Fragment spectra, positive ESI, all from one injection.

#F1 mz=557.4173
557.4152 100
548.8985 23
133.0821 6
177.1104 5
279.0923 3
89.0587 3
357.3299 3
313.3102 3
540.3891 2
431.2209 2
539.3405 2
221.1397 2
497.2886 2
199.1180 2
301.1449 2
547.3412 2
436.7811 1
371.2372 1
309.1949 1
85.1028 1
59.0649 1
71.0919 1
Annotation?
Neutral losses: NH3 to 540.3891. Small ions: 89.0587 C4H9O2+. No formula scored well. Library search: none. Elutes at 166 s.

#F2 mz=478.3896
478.3893 100 C29H52NO4+ (precursor)
88.1124 52 C5H14N+
397.3091 7 C27H41O2+
460.3773 5 C29H50NO3+
460.2468 5
167.9933 5
461.3197 5
443.2881 4
461.2709 3
306.3216 3
461.3890 3
102.1275 3 C6H16N+
215.1268 2 C11H19O4+
297.0797 2
371.0941 2
289.1582 2
443.2533 2
443.3246 2
443.3543 2
417.9707 2
59.0608 2
443.3885 1
Identity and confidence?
Tentative composition C29H52NO4+. Confidence 0.82. Elutes at 166 s.

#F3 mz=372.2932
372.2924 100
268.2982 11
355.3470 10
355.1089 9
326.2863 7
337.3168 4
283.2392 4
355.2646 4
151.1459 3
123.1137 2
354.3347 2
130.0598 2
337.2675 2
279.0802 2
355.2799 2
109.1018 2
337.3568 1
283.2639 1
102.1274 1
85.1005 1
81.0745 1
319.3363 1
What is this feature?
Neutral losses: CH2O2 to 326.2863. Small ions: 109.1018 C8H13+, 102.1274 C6H16N+, 85.1005 C6H13+. No formula scored well. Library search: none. Elutes at 163 s.

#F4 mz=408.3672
391.3417 100 C22H47O5+
408.3695 51 C22H50NO5+ (precursor)
149.0215 23
195.1226 16 C8H19O5+
391.2781 16
133.0870 8
348.2337 7
89.0593 6
279.1565 5
391.2139 4
348.2212 3
149.0451 2
Best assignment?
C22H50NO5+; most likely C22H46O5 as [M+NH4]+. No structure assigned. A better scan would help confirm this. Confidence 0.90. Elutes at 164 s.
Ranked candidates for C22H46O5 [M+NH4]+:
- 2-[2-[2-(2-tetradecoxyethoxy)ethoxy]ethoxy]ethanol, CCCCCCCCCCCCCCOCCOCCOCCOCCO, p=45%
- something else, p=55%

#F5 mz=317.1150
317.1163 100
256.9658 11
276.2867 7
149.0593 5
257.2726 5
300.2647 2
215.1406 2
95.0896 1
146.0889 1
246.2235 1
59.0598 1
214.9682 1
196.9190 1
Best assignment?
The ion is C21H17O3+. May be an in-source fragment. Elutes at 163 s.

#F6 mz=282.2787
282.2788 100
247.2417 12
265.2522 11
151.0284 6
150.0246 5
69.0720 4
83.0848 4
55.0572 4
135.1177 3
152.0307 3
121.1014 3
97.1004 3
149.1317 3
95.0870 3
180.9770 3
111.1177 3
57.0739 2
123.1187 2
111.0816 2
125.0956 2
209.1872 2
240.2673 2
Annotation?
Tentative composition C18H36NO+. Elutes at 162 s.

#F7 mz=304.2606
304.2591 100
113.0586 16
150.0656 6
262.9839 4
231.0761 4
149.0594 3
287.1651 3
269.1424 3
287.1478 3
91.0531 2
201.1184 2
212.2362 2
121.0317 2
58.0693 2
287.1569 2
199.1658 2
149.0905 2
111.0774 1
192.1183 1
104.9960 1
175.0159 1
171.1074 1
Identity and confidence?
The ion is C18H35NNaO+. This ion alone may not settle the call. Elutes at 163 s.

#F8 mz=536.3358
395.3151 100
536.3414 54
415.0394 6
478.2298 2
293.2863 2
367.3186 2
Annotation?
Neutral losses: C2H8NO4P to 395.3151. Tentative formulas, best first: C33H46NO5+, score 0.23; C26H51NO8P+, score 0.12. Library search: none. Elutes at 160 s.

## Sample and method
Organism: Mus musculus
Sample metadata: time: 24 weeks of age; material: sciatic nerve; treatment: high-fat diet, diet reversed to control; strain: C57BL/6
Project: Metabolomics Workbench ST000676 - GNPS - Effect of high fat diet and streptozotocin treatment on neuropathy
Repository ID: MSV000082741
